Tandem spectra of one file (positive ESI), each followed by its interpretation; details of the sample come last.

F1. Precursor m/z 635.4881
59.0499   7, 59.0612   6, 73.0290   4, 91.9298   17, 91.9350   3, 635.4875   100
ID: By mass alone: 73.0290 C3H5O2+, 59.0612 C2H7N2+, 59.0499 C3H7O+. Observed at 345 s.

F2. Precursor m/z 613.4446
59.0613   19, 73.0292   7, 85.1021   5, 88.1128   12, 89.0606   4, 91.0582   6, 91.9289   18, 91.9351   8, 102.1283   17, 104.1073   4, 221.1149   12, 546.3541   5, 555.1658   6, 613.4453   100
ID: By mass alone: 104.1073 C5H14NO+, 102.1283 C6H16N+, 89.0606 C4H9O2+, 88.1128 C5H14N+, 85.1021 C6H13+, 73.0292 C3H5O2+, 59.0613 C2H7N2+. Observed at 340 s.

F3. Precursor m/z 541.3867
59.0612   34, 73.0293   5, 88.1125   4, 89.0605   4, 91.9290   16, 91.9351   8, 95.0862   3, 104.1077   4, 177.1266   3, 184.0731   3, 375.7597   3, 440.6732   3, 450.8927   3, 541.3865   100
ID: By mass alone: 104.1077 C5H14NO+, 95.0862 C7H11+, 89.0605 C4H9O2+, 88.1125 C5H14N+, 73.0293 C3H5O2+, 59.0612 C2H7N2+. Observed at 340 s.

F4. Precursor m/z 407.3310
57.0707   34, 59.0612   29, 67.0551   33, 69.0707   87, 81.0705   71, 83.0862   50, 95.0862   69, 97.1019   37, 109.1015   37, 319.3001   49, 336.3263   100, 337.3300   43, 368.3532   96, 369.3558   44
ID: By mass alone: 109.1015 C8H13+, 97.1019 C7H13+, 95.0862 C7H11+, 83.0862 C6H11+, 81.0705 C6H9+, 69.0707 C5H9+, 67.0551 C5H7+, 59.0612 C2H7N2+, 57.0707 C4H9+. Observed at 375 s.

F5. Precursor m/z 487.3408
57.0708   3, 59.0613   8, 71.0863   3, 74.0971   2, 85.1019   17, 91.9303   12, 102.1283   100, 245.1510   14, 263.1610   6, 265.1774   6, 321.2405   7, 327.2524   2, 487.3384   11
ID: Best ion formula, uncertain: C25H52KO6+. Another ion of the same compound would help confirm this. Much of the strong signal is not assigned to this ion. Observed at 341 s.

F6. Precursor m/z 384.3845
57.0706   8 <C4H9+>, 59.0498   8 <C3H7O+>, 59.0612   9, 72.0814   11 <C4H10N+>, 81.0706   14 <C6H9+>, 91.9311   9, 95.0860   8 <C7H11+>, 100.1126   83 <C6H14N+>, 103.0760   59 <C5H11O2+>, 118.1230   17 <C6H16NO+>, 175.1330   8, 311.2950   74 <C20H39O2+ loss of C4H11N>, 338.3419   16 <C22H44NO+ loss of C2H6O>, 384.3835   100 <C24H50NO2+ precursor>
ID: Tentatively Diethylaminoethyl stearate, CCCCCCCCCCCCCCCCCC(=O)OCCN(CC)CC or a related isomer (C24H49NO2, [M+H]+). Class: Fatty Acyls. Observed at 351 s.
Possible structures for C24H49NO2 [M+H]+ (probability): Diethylaminoethyl stearate, CCCCCCCCCCCCCCCCCC(=O)OCCN(CC)CC 0.59 | none of these 0.41

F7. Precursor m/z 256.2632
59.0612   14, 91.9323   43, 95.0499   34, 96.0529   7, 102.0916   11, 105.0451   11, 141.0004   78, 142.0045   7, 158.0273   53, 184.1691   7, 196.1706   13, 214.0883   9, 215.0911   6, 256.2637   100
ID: Best ion formula, uncertain: C16H34NO+. Much of the strong signal is not assigned to this ion. Observed at 360 s.

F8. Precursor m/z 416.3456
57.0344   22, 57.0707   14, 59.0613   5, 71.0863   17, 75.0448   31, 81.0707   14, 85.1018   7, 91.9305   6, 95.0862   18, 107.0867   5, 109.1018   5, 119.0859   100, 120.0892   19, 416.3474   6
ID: Best ion formula, uncertain: C24H47O5+. Observed at 373 s.

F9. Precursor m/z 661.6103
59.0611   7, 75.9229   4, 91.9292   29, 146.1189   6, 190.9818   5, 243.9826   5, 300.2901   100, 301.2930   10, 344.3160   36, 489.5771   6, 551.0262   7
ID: By mass alone: 146.1189 C7H16NO2+, 59.0611 C2H7N2+. Observed at 348 s.

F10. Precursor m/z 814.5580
59.0612   6, 83.0867   6 <C6H11+>, 86.0971   38 <C5H12N+>, 91.9320   13, 146.9818   12 <C2H5NaO4P+>, 166.9639   7, 184.0736   12, 433.7691   6, 518.1082   7, 631.4901   100, 632.4960   23, 755.4830   28 <C39H73NaO10P+ loss of C3H9N>, 768.9749   6, 814.5607   43 <C42H82NNaO10P+ precursor>
ID: Likely the lipid PC 34:1;O2 (C42H82NO10P, [M+Na]+). Observed at 342 s.

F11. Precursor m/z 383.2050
59.0501   8 <C3H7O+>, 59.0612   17, 81.0704   29 <C6H9+>, 83.0862   5 <C6H11+>, 87.0445   4 <C4H7O2+>, 91.9297   7, 95.0862   15 <C7H11+>, 103.0759   29 <C5H11O2+ (piece *C(=O)OCCCC)>, 107.0499   7 <C7H7O+>, 109.1020   5 <C8H13+>, 183.0389   4, 327.1432   6 <C14H24NaO7+ loss of C4H8>, 338.3445   8, 383.2041   100 <C18H32NaO7+ precursor>
ID: [M+Na]+ of C18H32O7, probably Tributyl citrate, CCCCOC(=O)CC(O)(CC(=O)OCCCC)C(=O)OCCCC. Class: Carboxylic acids and derivatives. Another ion of the same compound would help confirm this. Observed at 346 s.

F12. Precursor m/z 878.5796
83.0500   33 <C5H7O+>, 107.0497   57 <C7H7O+>, 149.0598   27 <C9H9O2+>, 163.1118   100 <C11H15O+>, 184.0733   17 <C9H12O4+•>, 219.1747   46 <C15H23O+>, 415.1760   70 <C23H27O7+>, 471.2389   51 <C27H35O7+>, 527.3011   62 <C31H43O7+>, 528.3052   16, 637.2979   20, 675.3511   20, 693.3619   25 <C40H53O10+>, 731.4149   12
ID: Likely formula C52H76O10 ([M+NH4]+, ion C52H80NO10+). Class: Benzene and substituted derivatives. Observed at 343 s.

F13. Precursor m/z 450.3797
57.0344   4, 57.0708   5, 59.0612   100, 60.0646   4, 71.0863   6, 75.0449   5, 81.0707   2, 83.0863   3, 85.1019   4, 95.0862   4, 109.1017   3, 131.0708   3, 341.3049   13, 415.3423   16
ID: Best ion formula, uncertain: C24H52NO6+. Much of the strong signal is not assigned to this ion. Observed at 372 s.

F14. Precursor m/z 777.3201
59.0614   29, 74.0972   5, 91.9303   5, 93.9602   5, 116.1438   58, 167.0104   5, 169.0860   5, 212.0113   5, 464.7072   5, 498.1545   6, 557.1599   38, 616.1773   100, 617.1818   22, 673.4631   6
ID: By mass alone: 116.1438 C7H18N+, 59.0614 C2H7N2+. Observed at 348 s.

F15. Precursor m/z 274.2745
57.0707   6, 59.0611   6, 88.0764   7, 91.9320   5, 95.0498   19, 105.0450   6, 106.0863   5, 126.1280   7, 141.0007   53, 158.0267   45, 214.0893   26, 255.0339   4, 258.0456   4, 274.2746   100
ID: The ion is C16H36NO2+. Much of the strong signal is not assigned to this ion. Observed at 364 s.

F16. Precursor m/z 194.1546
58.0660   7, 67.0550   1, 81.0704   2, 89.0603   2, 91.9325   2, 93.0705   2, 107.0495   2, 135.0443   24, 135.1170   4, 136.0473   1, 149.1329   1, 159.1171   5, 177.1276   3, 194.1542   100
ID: Likely formula C12H19NO ([M+H]+, ion C12H20NO+). Observed at 345 s.

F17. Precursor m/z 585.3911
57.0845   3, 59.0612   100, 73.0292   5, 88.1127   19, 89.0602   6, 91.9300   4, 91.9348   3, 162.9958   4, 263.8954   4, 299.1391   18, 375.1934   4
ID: Ranked ion formulas (unconfirmed): C34H53N2O6+ 0.11. By mass alone: 89.0602 C4H9O2+, 88.1127 C5H14N+, 59.0612 C2H7N2+. Observed at 352 s.

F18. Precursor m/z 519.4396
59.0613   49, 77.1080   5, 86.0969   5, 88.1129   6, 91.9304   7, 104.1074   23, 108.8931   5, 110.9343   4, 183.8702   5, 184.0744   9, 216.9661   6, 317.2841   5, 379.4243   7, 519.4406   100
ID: By mass alone: 104.1074 C5H14NO+, 88.1129 C5H14N+, 86.0969 C5H12N+, 59.0613 C2H7N2+. Observed at 361 s.

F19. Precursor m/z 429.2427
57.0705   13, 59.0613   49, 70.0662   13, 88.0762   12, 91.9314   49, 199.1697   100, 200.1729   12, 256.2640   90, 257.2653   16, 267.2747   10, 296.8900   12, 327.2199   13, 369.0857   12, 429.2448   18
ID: By mass alone: 88.0762 C4H10NO+, 70.0662 C4H8N+, 59.0613 C2H7N2+, 57.0705 C4H9+. Observed at 360 s.

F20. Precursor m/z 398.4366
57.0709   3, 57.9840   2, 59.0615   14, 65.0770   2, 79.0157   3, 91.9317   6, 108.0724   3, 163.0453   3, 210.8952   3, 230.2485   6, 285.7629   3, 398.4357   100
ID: By mass alone: 59.0615 C2H7N2+, 57.0709 C4H9+. Observed at 364 s.

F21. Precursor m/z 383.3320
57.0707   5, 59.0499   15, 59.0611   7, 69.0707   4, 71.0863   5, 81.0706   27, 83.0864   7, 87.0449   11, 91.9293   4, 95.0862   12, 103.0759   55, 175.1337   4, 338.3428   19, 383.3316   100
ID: Best ion formula, uncertain: C27H43O+. The call may need more than this one scan. Observed at 345 s.

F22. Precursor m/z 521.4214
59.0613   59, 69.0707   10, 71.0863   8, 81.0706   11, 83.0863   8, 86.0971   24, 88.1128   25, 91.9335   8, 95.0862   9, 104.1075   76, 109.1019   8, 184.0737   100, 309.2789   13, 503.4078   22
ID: By mass alone: 109.1019 C8H13+, 104.1075 C5H14NO+, 95.0862 C7H11+, 88.1128 C5H14N+, 86.0971 C5H12N+, 83.0863 C6H11+, 81.0706 C6H9+, 71.0863 C5H11+, 69.0707 C5H9+, 59.0613 C2H7N2+. Observed at 343 s.

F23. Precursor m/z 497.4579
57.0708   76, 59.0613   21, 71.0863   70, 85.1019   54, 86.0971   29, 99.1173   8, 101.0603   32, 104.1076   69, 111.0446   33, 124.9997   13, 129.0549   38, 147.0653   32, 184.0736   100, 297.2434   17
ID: By mass alone: 104.1076 C5H14NO+, 99.1173 C7H15+, 86.0971 C5H12N+, 85.1019 C6H13+, 71.0863 C5H11+, 59.0613 C2H7N2+, 57.0708 C4H9+. Observed at 343 s.

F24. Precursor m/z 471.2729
57.0707   28 <C4H9+>, 59.0613   20, 71.0861   5 <C5H11+>, 80.9484   5, 88.1127   43, 91.9327   22, 105.0340   43 <C7H5O+>, 109.1017   7 <C8H13+>, 127.1122   9 <C8H15O+>, 305.1741   8, 327.1580   8 <C18H24NaO4+>, 327.2173   6, 327.2527   5, 471.2716   100 <C26H40NaO6+ precursor>
ID: Likely formula C26H40O6 ([M+Na]+, ion C26H40NaO6+). Observed at 358 s.
Possible structures for C26H40O6 [M+Na]+ (probability): 2,3-di(octanoyloxy)propyl benzoate, CCCCCCCC(=O)OCC(COC(=O)c1ccccc1)OC(=O)CCCCCCC 0.44 | CCCCCCCC(=O)OCC(COC(=O)CCCCCCC)OC(=O)c1ccccc1 (in silico) 0.05 | 2,3-bis(2-ethylhexanoyloxy)propyl benzoate, CCCCC(CC)C(=O)OCC(COC(=O)c1ccccc1)OC(=O)C(CC)CCCC 0.03 | none of these 0.48

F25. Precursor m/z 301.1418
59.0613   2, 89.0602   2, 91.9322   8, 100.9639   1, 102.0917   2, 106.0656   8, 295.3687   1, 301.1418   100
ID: By mass alone: 106.0656 C7H8N+, 89.0602 C4H9O2+, 59.0613 C2H7N2+. Observed at 352 s.

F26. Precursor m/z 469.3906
57.0708   38 <C4H9+>, 69.0705   46 <C5H9+>, 71.0864   47 <C5H11+>, 81.0707   35 <C6H9+>, 83.0863   47 <C6H11+>, 85.0292   86 <C4H5O2+>, 85.1019   39 <C6H13+>, 95.0864   35 <C7H11+>, 97.1019   32 <C7H13+>, 109.1016   36 <C8H13+>, 121.1017   34 <C9H13+>, 291.2317   53, 415.3569   100 <C28H47O2+ loss of 3 H2O>, 433.3666   81
ID: Best ion formula, uncertain: C28H53O5+. This scan alone may not settle the call. Observed at 369 s.

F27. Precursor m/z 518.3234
57.0709   5 <C4H9+>, 59.0613   40, 81.0704   5 <C6H9+>, 86.0972   26 <C5H12N+>, 88.1126   5 <C5H14N+>, 91.9280   8, 91.9335   14, 104.1076   100 <C5H14NO+>, 146.9820   25 <C2H5NaO4P+>, 313.2735   9 <C19H37O3+>, 396.9059   5, 459.2496   57 <C21H41NaO7P+ loss of C3H9N>, 460.2601   8, 518.3243   59 <C24H50NNaO7P+ precursor>
ID: A weak lead: LPC 16:0, C24H50NO7P, [M+Na]+. This scan alone may not settle the call. Observed at 342 s.

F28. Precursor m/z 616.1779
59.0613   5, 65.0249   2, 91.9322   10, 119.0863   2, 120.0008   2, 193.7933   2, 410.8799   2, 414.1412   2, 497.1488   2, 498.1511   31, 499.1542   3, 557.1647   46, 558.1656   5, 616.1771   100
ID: By mass alone: 119.0863 C9H11+, 59.0613 C2H7N2+. Observed at 358 s.

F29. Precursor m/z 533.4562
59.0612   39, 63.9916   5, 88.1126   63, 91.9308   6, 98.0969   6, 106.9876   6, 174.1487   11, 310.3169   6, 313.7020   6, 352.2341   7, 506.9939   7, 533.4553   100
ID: Best ion formula, uncertain: C32H62NaO4+. Another ion of the same compound would help confirm this. Much of the strong signal is not assigned to this ion. Observed at 367 s.

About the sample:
Species: Homo sapiens
MS platform: Q-Exactive
Preparation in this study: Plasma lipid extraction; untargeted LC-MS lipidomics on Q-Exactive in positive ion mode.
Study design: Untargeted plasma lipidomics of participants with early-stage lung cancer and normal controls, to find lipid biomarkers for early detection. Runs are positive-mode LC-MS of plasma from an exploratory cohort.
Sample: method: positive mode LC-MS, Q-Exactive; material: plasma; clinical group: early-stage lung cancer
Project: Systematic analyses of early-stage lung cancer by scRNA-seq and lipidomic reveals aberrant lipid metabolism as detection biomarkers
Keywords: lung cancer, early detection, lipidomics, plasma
